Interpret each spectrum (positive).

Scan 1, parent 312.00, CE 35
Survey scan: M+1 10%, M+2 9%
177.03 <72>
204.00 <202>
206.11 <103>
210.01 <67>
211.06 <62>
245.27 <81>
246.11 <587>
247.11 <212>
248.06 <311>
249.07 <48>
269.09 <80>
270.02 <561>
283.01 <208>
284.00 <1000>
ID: Reads as inorganic or metal-containing ion. This scan alone may not settle the call. (p = 0.78). Observed at 5.8 min.

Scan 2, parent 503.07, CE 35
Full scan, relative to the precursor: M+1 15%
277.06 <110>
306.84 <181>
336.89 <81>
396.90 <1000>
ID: Reads as inorganic or metal-containing ion. (p = 0.65). Observed at 6.7 min.

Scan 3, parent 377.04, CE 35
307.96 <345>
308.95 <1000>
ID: Reads as inorganic or metal-containing ion. (p = 0.65). Observed at 9.0 min.

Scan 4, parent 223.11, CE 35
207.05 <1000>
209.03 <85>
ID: Ion formula probably C11H15N2O3+. Another ion of the same compound would help confirm this. Observed at 10.5 min.

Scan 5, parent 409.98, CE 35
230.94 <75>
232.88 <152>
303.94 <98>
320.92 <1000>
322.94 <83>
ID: Reads as inorganic or metal-containing ion. (p = 0.80). Observed at 12.9 min.

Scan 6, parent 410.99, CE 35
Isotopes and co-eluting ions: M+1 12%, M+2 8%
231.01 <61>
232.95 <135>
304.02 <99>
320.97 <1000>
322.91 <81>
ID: Reads as inorganic or metal-containing ion. (p = 0.65). Observed at 13.2 min.

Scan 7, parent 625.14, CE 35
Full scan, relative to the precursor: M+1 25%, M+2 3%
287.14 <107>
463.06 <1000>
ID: Ion formula probably C27H29O17+. This scan alone may not settle the call. Observed at 18.0 min.

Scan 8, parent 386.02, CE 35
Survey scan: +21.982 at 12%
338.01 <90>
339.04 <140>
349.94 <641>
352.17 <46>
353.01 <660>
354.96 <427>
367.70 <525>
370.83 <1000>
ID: Reads as inorganic or metal-containing ion. (p = 0.65). Observed at 19.7 min.

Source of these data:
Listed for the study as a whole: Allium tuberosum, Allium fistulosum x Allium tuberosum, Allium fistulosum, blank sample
Mass spectrometer: LTQ-FT (Thermo Fisher Scientific)
This injection: organism: Allium fistulosum; tissue: leaf; cultivar: Nissatonegi
Dataset: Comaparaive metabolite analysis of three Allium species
